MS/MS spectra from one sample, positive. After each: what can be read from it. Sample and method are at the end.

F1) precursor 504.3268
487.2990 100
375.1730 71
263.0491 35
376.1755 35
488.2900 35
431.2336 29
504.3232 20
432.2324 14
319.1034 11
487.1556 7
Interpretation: Best ion formula, uncertain: C29H47NO4P+. Another ion of the same compound would help confirm this. Retention time: 6.8 min.
Peak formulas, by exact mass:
375.1730 = C21H28O4P+
431.2336 = C25H36O4P+ (C4H11N lost)
432.2324 = C24H35NO4P+ (C5H12 lost)
487.2990 = C29H44O4P+ (NH3 lost)
488.2900 = C28H43NO4P+ (CH4 lost)
504.3232 = C29H47NO4P+ precursor

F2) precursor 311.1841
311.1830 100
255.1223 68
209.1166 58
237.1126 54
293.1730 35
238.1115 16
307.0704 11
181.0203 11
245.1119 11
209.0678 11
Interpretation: C17H27O5+; most likely C17H26O5 as [M+H]+. No structure assigned. A better scan would help confirm this. Retention time: 4.9 min.
Peak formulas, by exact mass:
209.1166 = C12H17O3+
237.1126 = C13H17O4+ (C4H10O lost)
255.1223 = C13H19O5+ (C4H8 lost)
293.1730 = C17H25O4+ (H2O lost)
311.1830 = C17H27O5+ precursor

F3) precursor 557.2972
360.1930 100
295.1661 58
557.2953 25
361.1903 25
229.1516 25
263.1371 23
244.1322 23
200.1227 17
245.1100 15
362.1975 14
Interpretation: C29H41N4O7+; most likely C29H40N4O7 as [M+H]+. No structure assigned. A better scan would help confirm this. Retention time: 4.5 min.
Peak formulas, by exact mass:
229.1516 = C11H21N2O3+
244.1322 = C15H18NO2+
557.2953 = C29H41N4O7+ precursor

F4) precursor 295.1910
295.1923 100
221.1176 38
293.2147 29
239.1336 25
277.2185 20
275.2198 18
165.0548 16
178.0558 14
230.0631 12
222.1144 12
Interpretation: The ion is C17H27O4+. A better scan would help confirm this. Retention time: 5.1 min.

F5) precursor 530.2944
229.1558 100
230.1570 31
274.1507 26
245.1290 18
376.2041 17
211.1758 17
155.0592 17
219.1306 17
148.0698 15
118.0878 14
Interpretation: By mass alone: 118.0878 C5H12NO2+. Retention time: 4.5 min.

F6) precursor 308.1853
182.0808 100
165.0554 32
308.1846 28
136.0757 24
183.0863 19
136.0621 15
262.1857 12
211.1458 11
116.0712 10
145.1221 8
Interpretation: [M+H]+ of C17H25NO4; best candidate, uncertain: Tyr-C8:0, CCCCCCCC(=O)NC(Cc1ccc(O)cc1)C(=O)O. Likely class: Carboxylic acids and derivatives. Retention time: 4.3 min.
Peak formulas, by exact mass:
116.0712 = C5H10NO2+
136.0621 = C4H10NO4+
136.0757 = C8H10NO+
145.1221 = C8H17O2+
165.0554 = C9H9O3+
182.0808 = C9H12NO3+
211.1458 = C16H19+ (CH7NO4 lost)
308.1846 = C17H26NO4+ precursor
Structure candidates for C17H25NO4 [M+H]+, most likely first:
Tyr-C8:0, CCCCCCCC(=O)NC(Cc1ccc(O)cc1)C(=O)O, p=0.52
none of these, p=0.48

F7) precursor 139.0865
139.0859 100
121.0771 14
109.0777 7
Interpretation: Best ion formula, uncertain: C7H11N2O+. Retention time: 6.4 min.
Peak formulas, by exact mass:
109.0777 = C6H9N2+ (CH2O lost)
121.0771 = C7H9N2+ (H2O lost)
139.0859 = C7H11N2O+ precursor

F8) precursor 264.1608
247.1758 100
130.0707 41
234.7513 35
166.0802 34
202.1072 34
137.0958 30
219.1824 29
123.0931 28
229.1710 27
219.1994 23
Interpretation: The ion is C15H22NO3+. A better scan would help confirm this. Much of the strong signal is not assigned to this ion. Retention time: 4.3 min.

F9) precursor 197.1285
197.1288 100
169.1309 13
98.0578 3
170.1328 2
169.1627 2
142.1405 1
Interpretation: Best ion formula, uncertain: C10H17N2O2+. Retention time: 5.4 min.

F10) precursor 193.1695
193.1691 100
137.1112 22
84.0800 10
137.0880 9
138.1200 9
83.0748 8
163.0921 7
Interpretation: Best ion formula, uncertain: C12H21N2+. A better scan would help confirm this. Retention time: 4.7 min.

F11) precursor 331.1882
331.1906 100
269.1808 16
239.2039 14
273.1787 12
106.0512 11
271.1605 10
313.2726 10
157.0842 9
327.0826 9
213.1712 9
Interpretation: The ion is C18H28NaO4+. Another ion of the same compound would help confirm this. Retention time: 5.9 min.

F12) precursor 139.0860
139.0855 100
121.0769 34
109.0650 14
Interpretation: C7H11N2O+; most likely C7H10N2O as [M+H]+. No structure assigned. A better scan would help confirm this. Retention time: 5.8 min.
Peak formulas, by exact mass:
121.0769 = C7H9N2+ (H2O lost)
139.0855 = C7H11N2O+ precursor
Structure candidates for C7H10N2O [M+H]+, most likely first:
N-(4-methyl-3-methylidene-4H-pyridin-2-yl)hydroxylamine, C=C1C(NO)=NC=CC1C, p=0.30
3-hydroxy-2-prop-2-enyl-4H-pyrimidine, C=CCC1=NC=CCN1O, p=0.06
N-(6-imino-2-methylcyclohexa-1,3-dien-1-yl)hydroxylamine, CC1=C(NO)C(=N)CC=C1, p=0.06
1-hydroxy-4,6-dimethylpyridin-2-imine, Cc1cc(C)n(O)c(=N)c1, p=0.03
none of these, p=0.55

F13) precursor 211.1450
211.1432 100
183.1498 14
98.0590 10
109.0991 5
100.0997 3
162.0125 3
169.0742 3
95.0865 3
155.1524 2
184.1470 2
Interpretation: Best ion formula, uncertain: C11H19N2O2+. Retention time: 4.7 min.
Peak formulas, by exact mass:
95.0865 = C7H11+
98.0590 = C5H8NO+
155.1524 = C9H19N2+ (C2O2 lost)
183.1498 = C10H19N2O+ (CO lost)
211.1432 = C11H19N2O2+ precursor
Structure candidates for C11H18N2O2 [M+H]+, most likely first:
Cyclo(proline-leucine), CC(C)CC1NC(=O)C2CCCN2C1=O, p=0.21
none of these, p=0.79

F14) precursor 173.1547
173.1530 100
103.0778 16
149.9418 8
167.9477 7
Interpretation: The ion is C10H21O2+. A better scan would help confirm this. Retention time: 5.5 min.

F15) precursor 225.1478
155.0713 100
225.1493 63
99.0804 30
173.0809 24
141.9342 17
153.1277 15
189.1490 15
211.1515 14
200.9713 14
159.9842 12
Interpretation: Best ion formula, uncertain: C13H21O3+. A better scan would help confirm this. Retention time: 5.5 min.
Peak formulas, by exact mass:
99.0804 = C6H11O+
153.1277 = C10H17O+ (C3H4O2 lost)
155.0713 = C8H11O3+ (C5H10 lost)
225.1493 = C13H21O3+ precursor
Structure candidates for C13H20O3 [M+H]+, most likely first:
2-(cyclohex-3-en-1-ylmethoxy)ethyl 2-methylprop-2-enoate, C=C(C)C(=O)OCCOCC1CC=CCC1, p=0.10
none of these, p=0.90

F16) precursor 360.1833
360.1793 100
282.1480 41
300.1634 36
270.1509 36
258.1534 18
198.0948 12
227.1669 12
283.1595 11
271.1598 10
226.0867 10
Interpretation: Best ion formula, uncertain: C20H26NO5+. A better scan would help confirm this. Retention time: 4.2 min.
Peak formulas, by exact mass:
226.0867 = C14H12NO2+
270.1509 = C17H20NO2+ (C3H6O3 lost)
282.1480 = C18H20NO2+ (C2H6O3 lost)
360.1793 = C20H26NO5+ precursor

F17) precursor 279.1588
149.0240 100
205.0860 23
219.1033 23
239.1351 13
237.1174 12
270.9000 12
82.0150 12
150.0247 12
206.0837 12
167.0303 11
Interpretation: C16H23O4+; most likely C16H22O4 as [M+H]+. No structure assigned. Likely class: Benzene and substituted derivatives. Retention time: 6.3 min.
Peak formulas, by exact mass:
149.0240 = C8H5O3+
205.0860 = C12H13O3+ (C4H10O lost)
219.1033 = C13H15O3+ (C3H8O lost)
Structure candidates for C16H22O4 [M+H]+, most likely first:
Dibutyl phthalate, CCCCOC(=O)c1ccccc1C(=O)OCCCC, p=0.30
none of these, p=0.70

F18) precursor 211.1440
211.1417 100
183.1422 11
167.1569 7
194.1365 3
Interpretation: Best ion formula, uncertain: C11H19N2O2+. A better scan would help confirm this. Retention time: 6.7 min.

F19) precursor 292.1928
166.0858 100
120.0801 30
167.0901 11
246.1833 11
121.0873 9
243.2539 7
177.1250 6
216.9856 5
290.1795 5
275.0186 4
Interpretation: C17H26NO3+; most likely C17H25NO3 as [M+H]+. No structure assigned. A better scan would help confirm this. Retention time: 5.0 min.
Peak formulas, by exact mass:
120.0801 = C8H10N+
121.0873 = C5H13O3+
166.0858 = C9H12NO2+
246.1833 = C16H24NO+ (CH2O2 lost)
Structure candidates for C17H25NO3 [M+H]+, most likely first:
Phe-C8:0, CCCCCCCC(=O)NC(Cc1ccccc1)C(=O)O, p=0.15
none of these, p=0.85

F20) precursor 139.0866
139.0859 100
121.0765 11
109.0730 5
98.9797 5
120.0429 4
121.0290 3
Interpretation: C7H11N2O+; most likely C7H10N2O as [M+H]+. No structure assigned. Retention time: 4.7 min.

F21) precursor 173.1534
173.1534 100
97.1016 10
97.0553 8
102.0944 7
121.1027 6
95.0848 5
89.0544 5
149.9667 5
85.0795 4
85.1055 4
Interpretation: [M+H]+ of C10H20O2; best candidate, uncertain: Terpin, CC1(O)CCC(C(C)(C)O)CC1. Retention time: 5.5 min.

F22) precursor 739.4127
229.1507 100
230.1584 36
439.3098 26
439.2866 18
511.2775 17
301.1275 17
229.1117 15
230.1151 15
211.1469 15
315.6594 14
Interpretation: C37H55N8O8+; most likely C37H54N8O8 as [M+H]+. No structure assigned. A better scan would help confirm this. Retention time: 4.8 min.
Peak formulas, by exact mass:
211.1469 = C16H19+
229.1117 = C5H17N4O6+
230.1584 = C9H20N5O2+

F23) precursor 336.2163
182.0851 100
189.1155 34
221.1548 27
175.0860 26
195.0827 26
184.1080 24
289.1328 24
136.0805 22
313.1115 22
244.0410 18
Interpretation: The ion is C19H30NO4+. A better scan would help confirm this. Much of the strong signal is not assigned to this ion. Retention time: 5.0 min.

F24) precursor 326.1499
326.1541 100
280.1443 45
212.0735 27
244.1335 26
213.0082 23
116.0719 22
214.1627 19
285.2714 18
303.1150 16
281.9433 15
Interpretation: Neutral losses: CH2O2 to 280.1443. By mass alone: 116.0719 C5H10NO2+. Retention time: 5.3 min.

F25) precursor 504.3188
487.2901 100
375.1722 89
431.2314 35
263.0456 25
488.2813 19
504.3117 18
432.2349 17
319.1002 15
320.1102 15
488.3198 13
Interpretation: Best ion formula, uncertain: C29H47NO4P+. Another ion of the same compound would help confirm this. Retention time: 6.9 min.

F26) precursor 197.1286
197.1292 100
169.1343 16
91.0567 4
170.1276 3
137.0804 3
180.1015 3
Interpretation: C10H17N2O2+; most likely C10H16N2O2 as [M+H]+. No structure assigned. Retention time: 6.6 min.
Peak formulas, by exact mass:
169.1343 = C9H17N2O+ (CO lost)
180.1015 = C10H14NO2+ (NH3 lost)
197.1292 = C10H17N2O2+ precursor

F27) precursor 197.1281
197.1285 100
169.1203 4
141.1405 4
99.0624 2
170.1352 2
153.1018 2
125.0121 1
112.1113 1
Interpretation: The ion is C10H17N2O2+. A better scan would help confirm this. Retention time: 5.5 min.

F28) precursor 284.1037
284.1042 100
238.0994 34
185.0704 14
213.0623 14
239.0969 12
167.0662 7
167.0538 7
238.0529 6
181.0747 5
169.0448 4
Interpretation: Best ion formula, uncertain: C15H14N3O3+. A better scan would help confirm this. Retention time: 4.3 min.

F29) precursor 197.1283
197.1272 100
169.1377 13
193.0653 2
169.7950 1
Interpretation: Best ion formula, uncertain: C10H17N2O2+. Retention time: 6.8 min.

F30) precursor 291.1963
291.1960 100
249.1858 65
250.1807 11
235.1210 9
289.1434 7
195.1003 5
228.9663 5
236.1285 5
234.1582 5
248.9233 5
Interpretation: The ion is C18H27O3+. A better scan would help confirm this. Retention time: 5.7 min.
Peak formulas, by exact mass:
195.1003 = C11H15O3+ (C7H12 lost)
249.1858 = C16H25O2+ (C2H2O lost)
291.1960 = C18H27O3+ precursor
Structure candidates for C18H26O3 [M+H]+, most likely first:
Octinoxate, CCCCC(CC)COC(=O)C=Cc1ccc(OC)cc1, p=0.12
COc1cc(C)c(OC(C)=O)c2c1C(C)CCC2C(C)C, p=0.03
none of these, p=0.85

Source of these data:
Species: Staphylococcus saprophyticus
Mass spectrometer: maXis
Preparation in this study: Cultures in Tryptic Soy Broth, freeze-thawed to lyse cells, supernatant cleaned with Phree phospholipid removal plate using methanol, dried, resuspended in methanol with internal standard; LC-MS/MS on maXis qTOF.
Run details: medium: Tryptic Soy Broth; setting: healthy human skin isolate; material: bacterial culture supernatant extract; extract: methanol
Dataset: Staphylococcus healthy skin isolates
Repository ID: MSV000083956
